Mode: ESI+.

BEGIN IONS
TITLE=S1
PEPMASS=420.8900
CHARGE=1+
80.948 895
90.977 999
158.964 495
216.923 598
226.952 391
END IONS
Likely inorganic or metal-containing ion. (p = 0.80). RT 8.2 min.

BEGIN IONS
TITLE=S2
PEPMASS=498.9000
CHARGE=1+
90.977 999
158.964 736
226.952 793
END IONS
Probably not a sample metabolite as such: salt cluster ion, C7H3O10F6Na6+. (p = 0.96). RT 8.2 min.

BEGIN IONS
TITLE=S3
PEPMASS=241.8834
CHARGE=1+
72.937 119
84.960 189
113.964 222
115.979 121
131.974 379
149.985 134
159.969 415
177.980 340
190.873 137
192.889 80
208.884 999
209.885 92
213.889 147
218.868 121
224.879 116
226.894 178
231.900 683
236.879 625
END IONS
Likely inorganic or metal-containing ion. (p = 0.80). RT 8.3 min.

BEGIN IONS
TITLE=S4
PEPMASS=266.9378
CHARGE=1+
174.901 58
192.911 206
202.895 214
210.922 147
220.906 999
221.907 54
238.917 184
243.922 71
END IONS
Likely inorganic or metal-containing ion. (p = 0.80). RT 8.3 min.

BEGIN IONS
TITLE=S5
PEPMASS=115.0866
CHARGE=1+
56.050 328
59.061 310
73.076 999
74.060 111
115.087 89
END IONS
Ion C5H11N2O+, likely [M+H]+ of C5H10N2O; structure open. (p = 0.90). RT 8.1 min.
Fragment ions: 56.050 C3H6N+ (C2H5NO lost) | 59.061 C2H7N2+ (C3H4O lost) | 73.076 C3H9N2+ (C2H2O lost) | 74.060 C3H8NO+ (C2H3N lost) | 115.087 C5H11N2O+ precursor
Candidates for C5H10N2O [M+H]+, with the chance of each: N-(1-aminopropylidene)acetamide, CCC(N)=NC(C)=O 0.10 | N-ethanimidoyl-N-methylacetamide, CC(=N)N(C)C(C)=O 0.05 | not listed 0.85

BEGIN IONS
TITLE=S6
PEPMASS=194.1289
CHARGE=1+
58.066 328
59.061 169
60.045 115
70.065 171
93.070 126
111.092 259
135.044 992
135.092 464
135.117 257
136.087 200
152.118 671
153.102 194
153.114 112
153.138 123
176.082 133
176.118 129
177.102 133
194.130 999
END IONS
Ion C10H16N3O+, likely [M+H]+ of C10H15N3O; structure open. (p = 0.85). RT 8.2 min.
Fragment ions: 58.066 C3H8N+ | 59.061 C2H7N2+ | 60.045 C2H6NO+ | 70.065 C4H8N+ | 93.070 C7H9+ | 111.092 C6H11N2+ (C4H5NO lost) | 135.092 C8H11N2+ (C2H5NO lost) | 136.087 C7H10N3+ (C3H6O lost) | 152.118 C8H14N3+ (C2H2O lost) | 153.102 C8H13N2O+ (C2H3N lost) | 176.118 C10H14N3+ (H2O lost) | 177.102 C10H13N2O+ (NH3 lost) | 194.130 C10H16N3O+ precursor

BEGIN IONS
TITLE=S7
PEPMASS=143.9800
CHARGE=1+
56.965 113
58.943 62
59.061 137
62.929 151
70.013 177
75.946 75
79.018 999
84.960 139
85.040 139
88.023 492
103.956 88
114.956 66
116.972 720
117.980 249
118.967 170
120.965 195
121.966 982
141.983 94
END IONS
Likely inorganic or metal-containing ion. (p = 0.80). RT 8.2 min.

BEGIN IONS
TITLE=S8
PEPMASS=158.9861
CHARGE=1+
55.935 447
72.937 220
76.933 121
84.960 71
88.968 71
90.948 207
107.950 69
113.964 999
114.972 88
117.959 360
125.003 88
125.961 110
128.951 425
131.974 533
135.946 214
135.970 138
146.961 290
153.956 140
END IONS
Likely inorganic or metal-containing ion. (p = 0.80). RT 8.3 min.

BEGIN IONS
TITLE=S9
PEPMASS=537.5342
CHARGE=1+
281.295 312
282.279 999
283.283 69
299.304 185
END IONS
Tentatively N-[2-(hexadecanoylamino)ethyl]hexadecanamide, CCCCCCCCCCCCCCCC(=O)NCCNC(=O)CCCCCCCCCCCCCCC or a related isomer (C34H68N2O2, [M+H]+). Class: Fatty Acyls. (p = 0.68). RT 8.1 min.
Fragment ions: 281.295 C18H37N2+ | 282.279 C18H36NO+ | 299.304 C18H39N2O+
Candidates for C34H68N2O2 [M+H]+, with the chance of each: N-[2-(hexadecanoylamino)ethyl]hexadecanamide, CCCCCCCCCCCCCCCC(=O)NCCNC(=O)CCCCCCCCCCCCCCC 0.68 | not listed 0.32

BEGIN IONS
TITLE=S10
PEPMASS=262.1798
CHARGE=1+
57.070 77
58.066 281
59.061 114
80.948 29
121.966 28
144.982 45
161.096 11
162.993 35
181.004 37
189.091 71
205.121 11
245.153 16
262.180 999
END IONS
Ion C16H24NO2+, likely [M+H]+ of C16H23NO2; structure open. This scan alone may not settle the call. (p = 0.76). RT 8.2 min.
Fragment ions: 57.070 C4H9+ | 58.066 C3H8N+ | 161.096 C11H13O+ | 189.091 C12H13O2+ (C4H11N lost) | 205.121 C13H17O2+ (C3H7N lost) | 245.153 C16H21O2+ (NH3 lost) | 262.180 C16H24NO2+ precursor

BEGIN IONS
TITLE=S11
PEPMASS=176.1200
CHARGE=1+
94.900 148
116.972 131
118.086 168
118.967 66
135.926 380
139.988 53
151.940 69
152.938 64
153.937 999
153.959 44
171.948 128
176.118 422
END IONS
Likely inorganic or metal-containing ion. (p = 0.80). RT 8.2 min.

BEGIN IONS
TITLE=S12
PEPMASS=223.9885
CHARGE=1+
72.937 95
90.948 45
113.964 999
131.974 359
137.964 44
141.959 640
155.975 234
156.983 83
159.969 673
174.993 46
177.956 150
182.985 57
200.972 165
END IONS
Likely inorganic or metal-containing ion. (p = 0.80). RT 8.2 min.

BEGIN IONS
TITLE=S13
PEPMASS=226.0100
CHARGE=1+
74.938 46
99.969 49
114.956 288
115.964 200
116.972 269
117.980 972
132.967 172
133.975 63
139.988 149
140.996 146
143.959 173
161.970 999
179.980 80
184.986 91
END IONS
Likely inorganic or metal-containing ion. (p = 0.80). RT 8.2 min.

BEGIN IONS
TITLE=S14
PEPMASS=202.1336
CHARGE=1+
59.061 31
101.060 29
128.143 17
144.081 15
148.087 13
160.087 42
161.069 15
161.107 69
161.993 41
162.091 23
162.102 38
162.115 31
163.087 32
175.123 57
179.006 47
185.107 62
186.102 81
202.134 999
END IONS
Ion formula probably C12H16N3+. This scan alone may not settle the call. (p = 0.83). RT 8.2 min.
Fragment ions: 59.061 C2H7N2+ | 144.081 C10H10N+ (C2H6N2 lost) | 148.087 C8H10N3+ (C4H6 lost) | 160.087 C9H10N3+ (C3H6 lost) | 161.107 C10H13N2+ (C2H3N lost) | 162.102 C9H12N3+ (C3H4 lost) | 162.115 C10H14N2+• | 175.123 C11H15N2+ (HCN lost) | 185.107 C12H13N2+ (NH3 lost) | 186.102 C11H12N3+ (CH4 lost) | 202.134 C12H16N3+ precursor

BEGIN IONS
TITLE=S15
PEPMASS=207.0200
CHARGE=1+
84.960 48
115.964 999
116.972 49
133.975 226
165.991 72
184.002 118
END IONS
Likely inorganic or metal-containing ion. This scan alone may not settle the call. (p = 0.78). RT 8.2 min.

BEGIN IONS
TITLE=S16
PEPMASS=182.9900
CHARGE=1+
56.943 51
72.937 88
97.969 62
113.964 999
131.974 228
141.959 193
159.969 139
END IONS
Likely inorganic or metal-containing ion. (p = 0.80). RT 8.2 min.

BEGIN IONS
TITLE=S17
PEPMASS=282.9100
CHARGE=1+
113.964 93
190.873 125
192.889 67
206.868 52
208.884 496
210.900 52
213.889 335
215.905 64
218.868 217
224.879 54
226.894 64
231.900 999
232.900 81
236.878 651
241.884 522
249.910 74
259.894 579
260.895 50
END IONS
Likely inorganic or metal-containing ion. (p = 0.80). RT 8.2 min.

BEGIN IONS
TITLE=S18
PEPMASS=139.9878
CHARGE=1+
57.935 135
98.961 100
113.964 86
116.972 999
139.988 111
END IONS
Likely inorganic or metal-containing ion. (p = 0.80). RT 8.2 min.

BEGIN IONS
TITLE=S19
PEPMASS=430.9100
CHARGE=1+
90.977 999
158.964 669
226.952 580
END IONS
Likely inorganic or metal-containing ion. (p = 0.80). RT 8.2 min.

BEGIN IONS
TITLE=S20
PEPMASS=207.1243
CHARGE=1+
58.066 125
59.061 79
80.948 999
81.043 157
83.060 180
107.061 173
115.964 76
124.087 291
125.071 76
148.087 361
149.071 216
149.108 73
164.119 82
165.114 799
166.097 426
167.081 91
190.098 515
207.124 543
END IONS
Composition C10H15N4O+; not identified further. (p = 1.00). RT 8.2 min.
Fragment ions: 58.066 C3H8N+ | 59.061 C2H7N2+ | 83.060 C4H7N2+ | 107.061 C6H7N2+ | 124.087 C6H10N3+ (C4H5NO lost) | 125.071 C6H9N2O+ (C4H6N2 lost) | 148.087 C8H10N3+ (C2H5NO lost) | 149.071 C8H9N2O+ (C2H6N2 lost) | 149.108 C9H13N2+ (CH2N2O lost) | 164.119 C9H14N3+ (HNCO lost) | 165.114 C8H13N4+ (C2H2O lost) | 166.097 C8H12N3O+ (C2H3N lost) | 190.098 C10H12N3O+ (NH3 lost) | 207.124 C10H15N4O+ precursor

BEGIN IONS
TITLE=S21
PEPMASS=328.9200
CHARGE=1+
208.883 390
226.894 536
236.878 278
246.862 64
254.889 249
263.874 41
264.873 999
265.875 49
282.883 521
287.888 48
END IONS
Likely inorganic or metal-containing ion. (p = 0.80). RT 8.3 min.

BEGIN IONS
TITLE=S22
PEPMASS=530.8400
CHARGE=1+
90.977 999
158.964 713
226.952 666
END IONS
Probably not a sample metabolite as such: salt cluster ion, C5H9O12Cl2Na7K+. (p = 0.85). RT 8.2 min.

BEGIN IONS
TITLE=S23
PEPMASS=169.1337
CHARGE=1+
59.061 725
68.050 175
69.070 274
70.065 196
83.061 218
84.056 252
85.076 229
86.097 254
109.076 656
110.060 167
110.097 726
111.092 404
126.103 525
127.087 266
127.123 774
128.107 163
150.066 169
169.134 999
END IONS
Ion C9H17N2O+, likely [M+H]+ of C9H16N2O; structure open. (p = 0.82). RT 8.2 min.
Fragment ions: 59.061 C2H7N2+ | 68.050 C4H6N+ | 69.070 C5H9+ | 70.065 C4H8N+ (C5H9NO lost) | 83.061 C4H7N2+ (C5H10O lost) | 85.076 C4H9N2+ (C5H8O lost) | 86.097 C5H12N+ (C4H5NO lost) | 109.076 C6H9N2+ (C3H8O lost) | 110.060 C6H8NO+ (C3H9N lost) | 110.097 C7H12N+ (C2H5NO lost) | 111.092 C6H11N2+ (C3H6O lost) | 127.087 C6H11N2O+ (C3H6 lost) | 127.123 C7H15N2+ (C2H2O lost) | 128.107 C7H14NO+ (C2H3N lost) | 169.134 C9H17N2O+ precursor

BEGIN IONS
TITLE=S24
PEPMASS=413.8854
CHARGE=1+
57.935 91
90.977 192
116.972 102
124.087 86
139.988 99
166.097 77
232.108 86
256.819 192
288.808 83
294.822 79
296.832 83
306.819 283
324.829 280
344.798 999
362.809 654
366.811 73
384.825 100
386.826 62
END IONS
Likely inorganic or metal-containing ion. (p = 0.65). RT 8.2 min.

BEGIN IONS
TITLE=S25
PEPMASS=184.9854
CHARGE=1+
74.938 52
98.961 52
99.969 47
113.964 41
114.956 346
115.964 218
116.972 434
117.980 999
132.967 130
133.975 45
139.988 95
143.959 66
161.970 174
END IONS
Likely inorganic or metal-containing ion. (p = 0.80). RT 8.2 min.

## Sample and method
MS platform: Q Exactive
This injection: run type: blank; method: C18 reversed-phase UHPLC, Q Exactive, positive mode
Title: EMP 500 Metabolomics
Keywords: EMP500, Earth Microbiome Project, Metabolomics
